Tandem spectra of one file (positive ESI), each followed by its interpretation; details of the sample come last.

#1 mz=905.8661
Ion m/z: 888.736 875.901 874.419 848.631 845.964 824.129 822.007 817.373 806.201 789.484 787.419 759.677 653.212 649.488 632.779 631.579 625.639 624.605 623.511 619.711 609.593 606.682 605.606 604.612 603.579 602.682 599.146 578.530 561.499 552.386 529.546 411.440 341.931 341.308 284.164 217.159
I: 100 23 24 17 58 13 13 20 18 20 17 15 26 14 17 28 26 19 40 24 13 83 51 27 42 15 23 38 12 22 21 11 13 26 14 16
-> Best ion formula, uncertain: C57H113N2O5+. Another ion of the same compound would help confirm this. It comes off at 1767 s.

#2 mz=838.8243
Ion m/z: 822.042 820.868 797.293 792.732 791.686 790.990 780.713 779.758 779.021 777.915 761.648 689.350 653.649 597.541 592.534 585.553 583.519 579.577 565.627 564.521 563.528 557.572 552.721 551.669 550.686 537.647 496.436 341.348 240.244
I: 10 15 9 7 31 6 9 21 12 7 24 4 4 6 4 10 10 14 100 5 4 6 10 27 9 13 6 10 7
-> Best ion formula, uncertain: C53H108NO5+. This scan alone may not settle the call. It comes off at 1770 s.

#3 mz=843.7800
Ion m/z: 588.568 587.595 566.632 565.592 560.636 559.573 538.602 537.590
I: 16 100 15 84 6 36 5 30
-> Best ion formula, uncertain: C53H104NaO5+. Another ion of the same compound would help confirm this. It comes off at 1769 s.

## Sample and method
Organism or sample type: Homo sapiens
Instrument: LTQ Orbitrap Velos
Preparation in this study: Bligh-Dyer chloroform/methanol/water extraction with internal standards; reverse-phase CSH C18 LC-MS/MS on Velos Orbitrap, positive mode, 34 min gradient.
Sample: treatment: viral protein orf6 plasmid; material: cells; time: 48 h; strain: HEK293T
Data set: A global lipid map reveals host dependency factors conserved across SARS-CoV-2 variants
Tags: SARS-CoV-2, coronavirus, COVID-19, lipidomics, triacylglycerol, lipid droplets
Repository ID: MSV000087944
